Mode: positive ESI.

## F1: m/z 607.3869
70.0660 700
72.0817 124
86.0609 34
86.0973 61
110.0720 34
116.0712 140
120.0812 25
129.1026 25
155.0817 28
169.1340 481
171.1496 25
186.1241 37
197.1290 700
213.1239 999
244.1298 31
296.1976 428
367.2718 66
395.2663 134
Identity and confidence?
Small ions: 169.1340 C9H17N2O+, 116.0712 C5H10NO2+, 86.0973 C5H12N+. No confident formula. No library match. Elutes at 4.1 min.

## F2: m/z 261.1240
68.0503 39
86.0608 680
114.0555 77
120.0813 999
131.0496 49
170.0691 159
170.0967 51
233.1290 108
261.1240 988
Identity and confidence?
Likely cyclo(Phe-4-Hyp), O=C1C(Cc2ccccc2)N=C(O)C2CC(O)CN12 (C14H16N2O3, [M+H]+). Confidence 0.73. Elutes at 4.2 min.
Ranked candidates for C14H16N2O3 [M+H]+: cyclo(Phe-4-Hyp), O=C1C(Cc2ccccc2)N=C(O)C2CC(O)CN12, p=73% | cyclo(-L-Phe-D-6-Hyp), O=C1C(Cc2ccccc2)N=C(O)C2(O)CCCN12, p=10% | not listed, p=17%
Peak assignments: 86.0608 C4H8NO+ | 114.0555 C5H8NO2+ | 120.0813 C8H10N+ phenylalanine immonium | 131.0496 C9H7O+ | 170.0691 C7H10N2O3+• | 170.0967 C12H12N+ loss of C2H5NO3 | 233.1290 C13H17N2O2+ loss of CO | 261.1240 C14H17N2O3+ (precursor)

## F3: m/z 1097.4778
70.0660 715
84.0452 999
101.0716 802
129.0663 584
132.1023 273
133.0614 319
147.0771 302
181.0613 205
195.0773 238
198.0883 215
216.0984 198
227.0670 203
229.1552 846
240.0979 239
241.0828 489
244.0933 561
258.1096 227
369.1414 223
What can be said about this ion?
Small ions: 147.0771 C5H11N2O3+, 132.1023 C6H14NO2+, 129.0663 C5H9N2O2+, 101.0716 C4H9N2O+, 84.0452 C4H6NO+. No confident formula. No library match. Elutes at 4.3 min.

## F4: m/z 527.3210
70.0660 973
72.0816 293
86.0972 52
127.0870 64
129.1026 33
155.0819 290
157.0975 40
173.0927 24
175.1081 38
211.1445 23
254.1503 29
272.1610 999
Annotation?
Tentative composition C24H43N6O7+. Confidence 0.54. Elutes at 4.3 min.
Peak assignments: 70.0660 C4H8N+ | 72.0816 C4H10N+ | 86.0972 C5H12N+ | 127.0870 C6H11N2O+ | 155.0819 C7H11N2O2+ | 272.1610 C12H22N3O4+

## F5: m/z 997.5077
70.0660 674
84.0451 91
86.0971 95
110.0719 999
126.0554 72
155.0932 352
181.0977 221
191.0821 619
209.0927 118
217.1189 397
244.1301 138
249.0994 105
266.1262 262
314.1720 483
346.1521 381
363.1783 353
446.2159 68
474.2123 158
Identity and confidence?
Tentative composition C46H69N12O13+. Confidence 0.76. Elutes at 4.2 min.
Peak assignments: 70.0660 C4H8N+ | 84.0451 C4H6NO+ | 86.0971 C5H12N+ | 110.0719 C5H8N3+ | 126.0554 C6H8NO2+ | 155.0932 C6H11N4O+ | 181.0977 C9H13N2O2+ | 191.0821 C10H11N2O2+ | 209.0927 C10H13N2O3+ | 217.1189 C9H17N2O4+ | 244.1301 C10H18N3O4+ | 249.0994 C11H13N4O3+ | 266.1262 C11H16N5O3+ | 314.1720 C14H24N3O5+ | 474.2123 C21H28N7O6+

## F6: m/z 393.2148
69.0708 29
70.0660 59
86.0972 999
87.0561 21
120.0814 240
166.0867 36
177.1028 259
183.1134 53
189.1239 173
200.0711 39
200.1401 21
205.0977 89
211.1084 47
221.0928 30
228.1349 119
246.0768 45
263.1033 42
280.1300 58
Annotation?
[M+H]+ of C19H28N4O5; a weak lead is Leu-Asn-Phe, CC(C)CC(N)C(=O)NC(CC(N)=O)C(=O)NC(Cc1ccccc1)C(=O)O or something close to it. Confidence 0.52. Elutes at 4.1 min.
Ranked candidates for C19H28N4O5 [M+H]+: Leu-Asn-Phe, CC(C)CC(N)C(=O)NC(CC(N)=O)C(=O)NC(Cc1ccccc1)C(=O)O, p=30% | Ile-Asn-Phe, CCC(C)C(N)C(=O)NC(CC(N)=O)C(=O)NC(Cc1ccccc1)C(=O)O, p=10% | not listed, p=60%
Peak assignments: 70.0660 C4H8N+ | 86.0972 C5H12N+ | 120.0814 C8H10N+ | 177.1028 C10H13N2O+ | 183.1134 C9H15N2O2+ | 189.1239 C8H17N2O3+ | 205.0977 C11H13N2O2+ | 211.1084 C10H15N2O3+ | 228.1349 C10H18N3O3+ | 246.0768 C13H12NO4+ | 263.1033 C13H15N2O4+ | 280.1300 C13H18N3O4+

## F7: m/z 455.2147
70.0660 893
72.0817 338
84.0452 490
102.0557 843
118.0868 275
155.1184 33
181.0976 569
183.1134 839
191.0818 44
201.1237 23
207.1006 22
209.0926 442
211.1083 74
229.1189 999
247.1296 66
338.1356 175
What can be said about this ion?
Likely formula C20H30N4O8 ([M+H]+, ion C20H31N4O8+). Class: Polypeptides. Confidence 0.87. Elutes at 4.1 min.
Ranked candidates for C20H32N4O9 [M+H-H2O]+: CC(C)C(NC(=O)C(CCC(=O)O)NC(=O)C1CCCN1C(=O)C(N)CCC(=O)O)C(=O)O (in silico), p=10% | not listed, p=90%
Peak assignments: 70.0660 C4H8N+ | 72.0817 C4H10N+ | 84.0452 C4H6NO+ | 102.0557 C4H8NO2+ | 118.0868 C5H12NO2+ | 181.0976 C9H13N2O2+ | 183.1134 C9H15N2O2+ | 191.0818 C10H11N2O2+ | 209.0926 C10H13N2O3+ | 211.1083 C10H15N2O3+ | 229.1189 C10H17N2O4+ | 247.1296 C10H19N2O5+ | 338.1356 C15H20N3O6+

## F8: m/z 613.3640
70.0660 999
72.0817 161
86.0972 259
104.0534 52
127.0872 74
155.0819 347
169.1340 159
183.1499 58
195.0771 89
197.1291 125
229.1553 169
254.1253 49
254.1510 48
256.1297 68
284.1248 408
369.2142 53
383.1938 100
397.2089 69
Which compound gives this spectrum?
Small ions: 169.1340 C9H17N2O+, 155.0819 C7H11N2O2+, 127.0872 C6H11N2O+, 86.0972 C5H12N+. No confident formula. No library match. Elutes at 4.3 min.

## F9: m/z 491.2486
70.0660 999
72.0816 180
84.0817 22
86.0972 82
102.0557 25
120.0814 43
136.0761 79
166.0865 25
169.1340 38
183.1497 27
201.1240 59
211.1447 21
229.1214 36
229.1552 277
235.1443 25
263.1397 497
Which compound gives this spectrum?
Small ions: 136.0761 C8H10NO+, 86.0972 C5H12N+. No confident formula. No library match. Elutes at 4.2 min.

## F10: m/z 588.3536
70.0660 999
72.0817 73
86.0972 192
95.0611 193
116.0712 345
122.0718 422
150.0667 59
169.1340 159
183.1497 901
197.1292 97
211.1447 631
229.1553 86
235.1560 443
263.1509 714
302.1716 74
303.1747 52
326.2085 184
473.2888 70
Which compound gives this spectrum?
Tentative composition C29H46N7O6+. A better scan would help confirm this. Confidence 0.66. Elutes at 4.4 min.
Peak assignments: 70.0660 C4H8N+ | 72.0817 C4H10N+ | 86.0972 C5H12N+ | 95.0611 C5H7N2+ | 116.0712 C5H10NO2+ | 122.0718 C6H8N3+ | 150.0667 C7H8N3O+ | 169.1340 C9H17N2O+ | 183.1497 C10H19N2O+ | 197.1292 C10H17N2O2+ | 211.1447 C11H19N2O2+ | 229.1553 C11H21N2O3+ | 235.1560 C12H19N4O+ | 263.1509 C13H19N4O2+ | 302.1716 C13H24N3O5+ | 303.1747 C22H23O+ | 326.2085 C16H28N3O4+ | 473.2888 C24H37N6O4+

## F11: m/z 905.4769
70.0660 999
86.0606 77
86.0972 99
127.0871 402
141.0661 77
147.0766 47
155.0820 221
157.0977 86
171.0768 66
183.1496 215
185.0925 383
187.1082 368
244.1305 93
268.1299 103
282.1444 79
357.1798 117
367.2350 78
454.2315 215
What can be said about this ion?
Tentative composition C46H65N8O11+. This spectrum alone may not be enough to confirm it. Confidence 0.51. Elutes at 4.1 min.
Ranked candidates for C46H64N8O11 [M+H]+: CC(NC(=O)C(NC(=O)C(N)Cc1ccccc1)C(C)C)C(=O)N1CCCC1C(=O)NC(Cc1ccccc1)C(=O)N1CCCC1C(=O)NC(CCC(=O)O)C(=O)NC(C(=O)O)C(C)C, p=28% | not listed, p=72%
Peak assignments: 70.0660 C4H8N+ | 86.0606 C4H8NO+ | 86.0972 C5H12N+ | 127.0871 C6H11N2O+ | 141.0661 C6H9N2O2+ | 147.0766 C5H11N2O3+ | 155.0820 C7H11N2O2+ | 157.0977 C7H13N2O2+ | 171.0768 C7H11N2O3+ | 183.1496 C10H19N2O+ | 185.0925 C8H13N2O3+ | 187.1082 C8H15N2O3+ | 268.1299 C12H18N3O4+ | 357.1798 C16H21N8O2+

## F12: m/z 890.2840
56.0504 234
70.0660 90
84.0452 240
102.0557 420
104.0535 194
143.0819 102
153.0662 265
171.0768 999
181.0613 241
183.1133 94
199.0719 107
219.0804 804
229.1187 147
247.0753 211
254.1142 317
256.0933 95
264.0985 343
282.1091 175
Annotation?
Small ions: 171.0768 C7H11N2O3+, 153.0662 C7H9N2O2+, 143.0819 C6H11N2O2+, 102.0557 C4H8NO2+, 84.0452 C4H6NO+. No confident formula. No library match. Elutes at 4.1 min.

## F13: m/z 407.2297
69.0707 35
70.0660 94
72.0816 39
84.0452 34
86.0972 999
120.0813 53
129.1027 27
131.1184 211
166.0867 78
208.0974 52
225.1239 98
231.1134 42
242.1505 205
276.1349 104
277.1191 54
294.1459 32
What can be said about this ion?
[M+H]+ of C20H30N4O5; a weak lead is Leu-Gln-Phe, CC(C)CC(N)C(=O)NC(CCC(N)=O)C(=O)NC(Cc1ccccc1)C(=O)O or something close to it. Confidence 0.52. Elutes at 4.2 min.
Ranked candidates for C20H30N4O5 [M+H]+: Ile-Gln-Phe, CCC(C)C(N)C(=O)NC(CCC(N)=O)C(=O)NC(Cc1ccccc1)C(=O)O, p=30% | Leu-Gln-Phe, CC(C)CC(N)C(=O)NC(CCC(N)=O)C(=O)NC(Cc1ccccc1)C(=O)O, p=11% | not listed, p=59%
Peak assignments: 70.0660 C4H8N+ | 86.0972 C5H12N+ | 120.0813 C8H10N+ | 131.1184 C6H15N2O+ | 166.0867 C9H12NO2+ | 208.0974 C11H14NO3+ | 225.1239 C11H17N2O3+ | 231.1134 C13H15N2O2+ | 242.1505 C11H20N3O3+ | 276.1349 C14H18N3O3+ | 277.1191 C14H17N2O4+

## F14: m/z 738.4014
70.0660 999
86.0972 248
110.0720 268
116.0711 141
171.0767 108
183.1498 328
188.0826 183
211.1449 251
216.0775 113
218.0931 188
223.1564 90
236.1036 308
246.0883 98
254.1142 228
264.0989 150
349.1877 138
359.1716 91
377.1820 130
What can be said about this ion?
Small ions: 171.0767 C7H11N2O3+, 116.0711 C5H10NO2+, 110.0720 C5H8N3+, 86.0972 C5H12N+. No confident formula. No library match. Elutes at 4.2 min.

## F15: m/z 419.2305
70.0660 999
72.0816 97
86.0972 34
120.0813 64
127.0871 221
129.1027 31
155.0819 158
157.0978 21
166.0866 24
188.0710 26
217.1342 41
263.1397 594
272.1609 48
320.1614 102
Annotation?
Tentative composition C21H31N4O5+. This ion alone may not settle the call. Confidence 0.74. Elutes at 4.4 min.
Peak assignments: 70.0660 C4H8N+ | 72.0816 C4H10N+ | 120.0813 C8H10N+ | 127.0871 C6H11N2O+ | 155.0819 C7H11N2O2+ | 217.1342 C13H17N2O+ | 263.1397 C14H19N2O3+ | 272.1609 C12H22N3O4+ | 320.1614 C16H22N3O4+ loss of C5H9NO

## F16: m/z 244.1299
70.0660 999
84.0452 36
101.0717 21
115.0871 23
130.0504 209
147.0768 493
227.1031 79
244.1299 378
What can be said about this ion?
Likely Pro-Gln, NC(=O)CCC(NC(=O)C1CCCN1)C(=O)O or a close isomer (C10H17N3O4, [M+H]+). Confidence 0.84. Elutes at 4.2 min.
Ranked candidates for C10H17N3O4 [M+H]+: Pro-Gln, NC(=O)CCC(NC(=O)C1CCCN1)C(=O)O, p=84% | not listed, p=16%
Peak assignments: 70.0660 C4H8N+ | 130.0504 C5H8NO3+ | 147.0768 C5H11N2O3+ loss of C5H7NO | 227.1031 C10H15N2O4+ loss of NH3 | 244.1299 C10H18N3O4+ (precursor)

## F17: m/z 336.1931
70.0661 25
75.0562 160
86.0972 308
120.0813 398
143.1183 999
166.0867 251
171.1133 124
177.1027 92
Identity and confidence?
[M+H]+ of C17H25N3O4; a weak lead is Gly-Leu-Phe, CC(C)CC(NC(=O)CN)C(=O)NC(Cc1ccccc1)C(=O)O or something close to it. Confidence 0.52. Elutes at 4.4 min.
Ranked candidates for C17H25N3O4 [M+H]+: Gly-Ile-Phe, CCC(C)C(NC(=O)CN)C(=O)NC(Cc1ccccc1)C(=O)O, p=22% | Gly-Leu-Phe, CC(C)CC(NC(=O)CN)C(=O)NC(Cc1ccccc1)C(=O)O, p=19% | not listed, p=59%
Peak assignments: 75.0562 C2H7N2O+ | 86.0972 C5H12N+ | 120.0813 C8H10N+ | 143.1183 C7H15N2O+ | 166.0867 C9H12NO2+ | 171.1133 C8H15N2O2+ | 177.1027 C10H13N2O+

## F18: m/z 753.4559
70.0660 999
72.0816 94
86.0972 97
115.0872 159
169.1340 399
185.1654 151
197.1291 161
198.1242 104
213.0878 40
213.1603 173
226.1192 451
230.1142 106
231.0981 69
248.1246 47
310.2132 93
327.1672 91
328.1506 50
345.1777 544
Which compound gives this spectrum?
Small ions: 169.1340 C9H17N2O+, 115.0872 C5H11N2O+, 86.0972 C5H12N+, 72.0816 C4H10N+. No confident formula. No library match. Elutes at 4.4 min.

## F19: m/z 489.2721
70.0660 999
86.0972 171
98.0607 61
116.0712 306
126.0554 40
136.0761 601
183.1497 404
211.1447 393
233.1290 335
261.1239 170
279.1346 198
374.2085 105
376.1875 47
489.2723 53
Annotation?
[M+H]+ of C25H36N4O6; a weak lead is CC(C)CC(N)C(=O)N1CCCC1C(=O)NC(Cc1ccc(O)cc1)C(=O)N1CCCC1C(=O)O or something close to it. Confidence 0.51. Elutes at 4.3 min.
Ranked candidates for C25H36N4O6 [M+H]+: CC(C)CC(N)C(=O)N1CCCC1C(=O)NC(Cc1ccc(O)cc1)C(=O)N1CCCC1C(=O)O, p=11% | not listed, p=89%
Peak assignments: 70.0660 C4H8N+ | 86.0972 C5H12N+ | 98.0607 C5H8NO+ | 116.0712 C5H10NO2+ | 126.0554 C6H8NO2+ | 136.0761 C8H10NO+ | 183.1497 C10H19N2O+ | 211.1447 C11H19N2O2+ | 233.1290 C13H17N2O2+ | 261.1239 C14H17N2O3+ | 279.1346 C14H19N2O4+ | 374.2085 C20H28N3O4+ | 376.1875 C19H26N3O5+ | 489.2723 C25H37N4O6+ (precursor)

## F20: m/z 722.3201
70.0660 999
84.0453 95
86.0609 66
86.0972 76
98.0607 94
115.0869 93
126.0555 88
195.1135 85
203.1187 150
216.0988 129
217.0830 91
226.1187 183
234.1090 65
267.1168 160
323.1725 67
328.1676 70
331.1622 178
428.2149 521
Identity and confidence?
Likely formula C32H47N7O10S ([M+H]+, ion C32H48N7O10S+). Class: Polypeptides. Confidence 0.87. Elutes at 4.1 min.
Ranked candidates for C32H47N7O10S [M+H]+: CS(=O)CCC(N)C(=O)NC(Cc1ccccc1)C(=O)N1CCCC1C(=O)N1CCCC1C(=O)NC(CCC(N)=O)C(=O)NC(CO)C(=O)O (in silico), p=19% | not listed, p=81%
Peak assignments: 70.0660 C4H8N+ | 84.0453 C4H6NO+ | 86.0609 C4H8NO+ | 86.0972 C5H12N+ | 98.0607 C5H8NO+ | 115.0869 C5H11N2O+ | 126.0555 C6H8NO2+ | 195.1135 C10H15N2O2+ | 203.1187 C12H15N2O+ | 216.0988 C8H14N3O4+ | 217.0830 C8H13N2O5+ | 226.1187 C10H16N3O3+ | 234.1090 C8H16N3O5+ | 267.1168 C13H19N2O2S+ | 323.1725 C15H23N4O4+ | 428.2149 C18H30N5O7+

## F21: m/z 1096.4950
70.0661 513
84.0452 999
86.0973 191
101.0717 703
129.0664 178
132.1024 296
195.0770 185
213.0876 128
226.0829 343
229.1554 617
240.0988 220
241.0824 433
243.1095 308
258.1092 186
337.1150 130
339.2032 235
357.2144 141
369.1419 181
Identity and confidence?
Small ions: 132.1024 C6H14NO2+, 129.0664 C5H9N2O2+, 101.0717 C4H9N2O+, 86.0973 C5H12N+, 84.0452 C4H6NO+. No confident formula. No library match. Elutes at 4.3 min.

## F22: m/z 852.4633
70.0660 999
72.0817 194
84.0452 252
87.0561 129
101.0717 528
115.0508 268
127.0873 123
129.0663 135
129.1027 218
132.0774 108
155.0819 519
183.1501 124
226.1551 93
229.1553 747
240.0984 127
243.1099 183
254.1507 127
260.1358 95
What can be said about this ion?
Small ions: 155.0819 C7H11N2O2+, 129.1027 C6H13N2O+, 129.0663 C5H9N2O2+, 127.0873 C6H11N2O+, 115.0508 C4H7N2O2+, 101.0717 C4H9N2O+, 87.0561 C3H7N2O+, 84.0452 C4H6NO+. No confident formula. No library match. Elutes at 4.3 min.

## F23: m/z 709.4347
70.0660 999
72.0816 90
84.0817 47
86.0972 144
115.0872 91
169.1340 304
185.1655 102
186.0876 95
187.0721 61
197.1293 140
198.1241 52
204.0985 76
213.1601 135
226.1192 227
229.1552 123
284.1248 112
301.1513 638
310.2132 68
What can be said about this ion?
Small ions: 169.1340 C9H17N2O+, 115.0872 C5H11N2O+, 86.0972 C5H12N+, 72.0816 C4H10N+. No confident formula. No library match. Elutes at 4.2 min.

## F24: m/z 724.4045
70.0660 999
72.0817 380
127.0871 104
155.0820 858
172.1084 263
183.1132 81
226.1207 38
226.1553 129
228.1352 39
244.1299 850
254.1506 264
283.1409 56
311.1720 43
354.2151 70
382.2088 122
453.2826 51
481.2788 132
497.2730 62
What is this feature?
Small ions: 172.1084 C7H14N3O2+, 155.0820 C7H11N2O2+, 127.0871 C6H11N2O+. No confident formula. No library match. Elutes at 4.4 min.

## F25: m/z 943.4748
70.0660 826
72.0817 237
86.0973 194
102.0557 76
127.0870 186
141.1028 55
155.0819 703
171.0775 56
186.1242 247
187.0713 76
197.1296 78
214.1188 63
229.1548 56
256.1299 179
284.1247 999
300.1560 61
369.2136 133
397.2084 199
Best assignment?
Tentative composition C40H67N10O16+. Confidence 0.74. Elutes at 4.3 min.
Peak assignments: 70.0660 C4H8N+ | 72.0817 C4H10N+ | 86.0973 C5H12N+ | 102.0557 C4H8NO2+ | 127.0870 C6H11N2O+ | 141.1028 C7H13N2O+ | 155.0819 C7H11N2O2+ | 171.0775 C7H11N2O3+ | 186.1242 C8H16N3O2+ | 187.0713 C7H11N2O4+ | 197.1296 C10H17N2O2+ | 214.1188 C9H16N3O3+ | 229.1548 C11H21N2O3+ | 256.1299 C11H18N3O4+ | 284.1247 C12H18N3O5+ | 300.1560 C13H22N3O5+

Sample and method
Species: Bifidobacterium longum
Mass spectrometer: Q Exactive
Study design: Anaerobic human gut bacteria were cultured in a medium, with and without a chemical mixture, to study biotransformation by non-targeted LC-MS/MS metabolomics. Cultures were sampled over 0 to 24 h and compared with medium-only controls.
Treatment: no chemical mixture (control)
Method: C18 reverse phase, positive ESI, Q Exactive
Time: 24 h
Strain: ATCC 15697
Extract: methanol-water 1:1
Project: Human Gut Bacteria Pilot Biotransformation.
